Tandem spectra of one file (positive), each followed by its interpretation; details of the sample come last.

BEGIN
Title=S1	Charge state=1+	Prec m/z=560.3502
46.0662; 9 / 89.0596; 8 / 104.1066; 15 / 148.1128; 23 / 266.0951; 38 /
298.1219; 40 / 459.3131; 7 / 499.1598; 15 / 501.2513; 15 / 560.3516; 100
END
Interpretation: Fragments with one fitting formula: 148.1128 C10H14N+, 104.1066 C5H14NO+, 89.0596 C4H9O2+, 46.0662 C2H8N+. Commonly read as 104.1066 (choline), 89.0596 (polyethylene glycol unit), though other structures fit. No confident formula. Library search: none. RT 11.1 min.

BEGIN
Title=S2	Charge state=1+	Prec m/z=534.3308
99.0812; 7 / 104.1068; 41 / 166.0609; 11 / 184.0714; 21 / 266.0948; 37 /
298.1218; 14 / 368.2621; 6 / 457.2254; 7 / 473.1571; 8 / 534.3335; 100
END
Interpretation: Fragments with one fitting formula: 104.1068 C5H14NO+, 99.0812 C6H11O+. Commonly read as 104.1068 (choline), though other structures fit. No confident formula. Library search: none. RT 11.1 min.

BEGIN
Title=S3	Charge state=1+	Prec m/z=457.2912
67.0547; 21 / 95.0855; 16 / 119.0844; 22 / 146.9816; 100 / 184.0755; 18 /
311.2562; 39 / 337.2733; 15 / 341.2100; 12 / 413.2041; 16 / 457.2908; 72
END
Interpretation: Fragments with one fitting formula: 95.0855 C7H11+, 67.0547 C5H7+. No confident formula. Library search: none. RT 11.0 min.

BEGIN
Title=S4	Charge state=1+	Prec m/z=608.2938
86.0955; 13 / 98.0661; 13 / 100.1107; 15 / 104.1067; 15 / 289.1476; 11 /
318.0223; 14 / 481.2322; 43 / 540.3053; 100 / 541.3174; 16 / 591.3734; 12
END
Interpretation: Fragments with one fitting formula: 104.1067 C5H14NO+, 86.0955 C5H12N+. Commonly read as 104.1067 (choline), though other structures fit. No confident formula. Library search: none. RT 11.0 min.

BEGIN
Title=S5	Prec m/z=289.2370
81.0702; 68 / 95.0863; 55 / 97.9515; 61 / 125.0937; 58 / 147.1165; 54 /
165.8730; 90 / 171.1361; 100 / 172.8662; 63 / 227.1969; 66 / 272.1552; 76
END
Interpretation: Tentative composition C16H33O4+. This spectrum alone may not be enough to confirm it. Some main peaks are unassigned, so the spectrum may be mixed. RT 11.0 min.

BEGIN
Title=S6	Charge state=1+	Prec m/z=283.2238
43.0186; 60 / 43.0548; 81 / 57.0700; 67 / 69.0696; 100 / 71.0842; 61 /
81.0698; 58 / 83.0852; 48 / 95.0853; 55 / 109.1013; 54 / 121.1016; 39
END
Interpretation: Fragments with one fitting formula: 83.0852 C6H11+, 81.0698 C6H9+, 71.0842 C5H11+, 69.0696 C5H9+, 57.0700 C4H9+, 43.0548 C3H7+, 43.0186 C2H3O+. No confident formula. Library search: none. RT 11.1 min.

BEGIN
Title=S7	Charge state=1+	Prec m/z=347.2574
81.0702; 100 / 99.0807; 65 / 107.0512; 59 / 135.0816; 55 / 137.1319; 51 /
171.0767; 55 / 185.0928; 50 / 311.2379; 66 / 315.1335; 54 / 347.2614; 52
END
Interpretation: Fragments with one fitting formula: 137.1319 C10H17+, 81.0702 C6H9+. No confident formula. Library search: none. RT 11.1 min.

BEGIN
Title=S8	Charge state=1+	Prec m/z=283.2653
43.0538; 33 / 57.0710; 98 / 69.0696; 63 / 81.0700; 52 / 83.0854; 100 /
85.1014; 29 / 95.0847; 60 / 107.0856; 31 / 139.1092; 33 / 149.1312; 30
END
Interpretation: Tentatively the lipid FA 18:1 (C18H34O2, [M+H]+). Estimated probability 0.57. RT 11.1 min.
Assigned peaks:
- 43.0538 = C3H7+
- 57.0710 = C4H9+
- 69.0696 = C5H9+
- 81.0700 = C6H9+
- 83.0854 = C6H11+
- 85.1014 = C6H13+
- 95.0847 = C7H11+
- 107.0856 = C8H11+
- 149.1312 = C11H17+

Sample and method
Organism: Homo sapiens
MS platform: 6545 Q-TOF LC/MS
Study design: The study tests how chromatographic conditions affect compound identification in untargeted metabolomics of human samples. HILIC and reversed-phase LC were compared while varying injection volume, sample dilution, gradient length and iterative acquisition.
Sample: dose: 5 uL injection; method: reversed-phase LC
Project: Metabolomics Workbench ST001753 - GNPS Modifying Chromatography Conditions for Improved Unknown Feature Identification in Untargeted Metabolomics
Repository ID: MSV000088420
